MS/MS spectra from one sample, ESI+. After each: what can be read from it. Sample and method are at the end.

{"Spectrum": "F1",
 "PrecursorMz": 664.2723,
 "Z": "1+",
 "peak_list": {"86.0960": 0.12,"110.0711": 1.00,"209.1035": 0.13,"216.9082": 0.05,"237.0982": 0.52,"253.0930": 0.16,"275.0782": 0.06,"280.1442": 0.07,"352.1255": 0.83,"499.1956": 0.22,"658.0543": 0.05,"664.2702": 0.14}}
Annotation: By mass alone: 110.0711 C5H8N3+, 86.0960 C5H12N+. Formula: undetermined. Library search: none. RT = 4.7 min

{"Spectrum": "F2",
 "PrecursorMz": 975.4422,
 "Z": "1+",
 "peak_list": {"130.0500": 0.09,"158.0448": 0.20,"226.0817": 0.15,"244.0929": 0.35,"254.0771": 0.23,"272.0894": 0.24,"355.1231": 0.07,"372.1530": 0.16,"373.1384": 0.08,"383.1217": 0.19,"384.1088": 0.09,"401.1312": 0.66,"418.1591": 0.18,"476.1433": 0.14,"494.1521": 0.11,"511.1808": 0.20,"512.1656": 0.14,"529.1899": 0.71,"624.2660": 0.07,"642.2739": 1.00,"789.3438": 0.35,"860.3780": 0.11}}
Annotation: By mass alone: 158.0448 C6H8NO4+, 130.0500 C5H8NO3+. Formula: undetermined. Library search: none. RT = 4.7 min

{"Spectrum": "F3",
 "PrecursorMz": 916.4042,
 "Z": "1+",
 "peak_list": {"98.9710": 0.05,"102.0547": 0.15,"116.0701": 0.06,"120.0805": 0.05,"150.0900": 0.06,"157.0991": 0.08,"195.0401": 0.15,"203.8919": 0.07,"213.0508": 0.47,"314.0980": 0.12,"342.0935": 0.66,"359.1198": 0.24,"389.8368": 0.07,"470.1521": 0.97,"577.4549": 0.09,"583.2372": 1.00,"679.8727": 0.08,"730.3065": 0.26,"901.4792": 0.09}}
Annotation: By mass alone: 120.0805 C8H10N+, 116.0701 C5H10NO2+, 102.0547 C4H8NO2+. Formula: undetermined. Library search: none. RT = 4.8 min

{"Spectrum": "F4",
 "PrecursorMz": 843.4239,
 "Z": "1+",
 "peak_list": {"92.0179": 0.05,"112.8460": 0.06,"194.1416": [0.08, "C11H18N2O+•"],"216.2572": 0.09,"308.0450": 0.08,"504.2797": 0.22,"603.3488": 0.40,"678.8246": 0.10,"744.3532": 0.25,"843.4230": [1.00, "C38H60N8NaO12+ precursor"]}}
Annotation: Likely formula C38H60N8O12 ([M+Na]+, ion C38H60N8NaO12+). Another ion of the same compound would help confirm this. (p = 0.86). RT = 5.0 min

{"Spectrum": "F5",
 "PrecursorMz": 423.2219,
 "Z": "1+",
 "peak_list": {"154.1751": 0.06,"197.0529": [0.20, "C6H10N2NaO4+"],"310.1382": 1.00,"378.1906": 0.06,"423.2228": [0.28, "C18H32N4NaO6+ precursor"]}}
Annotation: Likely formula C18H32N4O6 ([M+Na]+, ion C18H32N4NaO6+). Another ion of the same compound would help confirm this. (p = 0.83). RT = 5.0 min

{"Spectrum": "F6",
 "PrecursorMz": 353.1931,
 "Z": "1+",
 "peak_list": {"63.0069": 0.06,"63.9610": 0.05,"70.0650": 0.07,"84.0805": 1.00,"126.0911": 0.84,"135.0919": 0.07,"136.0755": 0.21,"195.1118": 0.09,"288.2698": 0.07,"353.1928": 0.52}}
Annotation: By mass alone: 136.0755 C8H10NO+, 135.0919 C8H11N2+, 126.0911 C7H12NO+, 84.0805 C5H10N+, 70.0650 C4H8N+. Candidate ion formulas, none certain: C15H25N6O4+, score 0.34. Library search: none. RT = 5.0 min

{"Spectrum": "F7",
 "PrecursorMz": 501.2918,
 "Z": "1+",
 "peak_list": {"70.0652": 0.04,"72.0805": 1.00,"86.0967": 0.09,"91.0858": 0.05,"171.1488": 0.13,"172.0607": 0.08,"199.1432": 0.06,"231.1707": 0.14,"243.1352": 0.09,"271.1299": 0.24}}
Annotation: By mass alone: 171.1488 C9H19N2O+, 86.0967 C5H12N+, 72.0805 C4H10N+. Formula: undetermined. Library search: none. RT = 5.1 min

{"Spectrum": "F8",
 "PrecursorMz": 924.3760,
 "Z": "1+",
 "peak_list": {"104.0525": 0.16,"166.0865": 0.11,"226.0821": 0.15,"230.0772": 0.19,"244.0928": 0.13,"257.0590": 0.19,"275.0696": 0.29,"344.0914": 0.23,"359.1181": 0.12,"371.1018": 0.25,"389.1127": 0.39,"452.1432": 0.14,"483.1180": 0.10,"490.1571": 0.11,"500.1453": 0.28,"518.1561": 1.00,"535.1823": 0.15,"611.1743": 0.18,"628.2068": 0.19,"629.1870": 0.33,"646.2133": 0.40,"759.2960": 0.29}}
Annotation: By mass alone: 166.0865 C9H12NO2+. Formula: undetermined. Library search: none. RT = 5.1 min

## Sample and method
Organism or sample type: Amycolatopsis japonicum
Mass spectrometer: Orbitrap ID-X
Preparation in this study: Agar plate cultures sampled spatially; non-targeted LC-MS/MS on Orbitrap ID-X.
Setting: agar plate
Study: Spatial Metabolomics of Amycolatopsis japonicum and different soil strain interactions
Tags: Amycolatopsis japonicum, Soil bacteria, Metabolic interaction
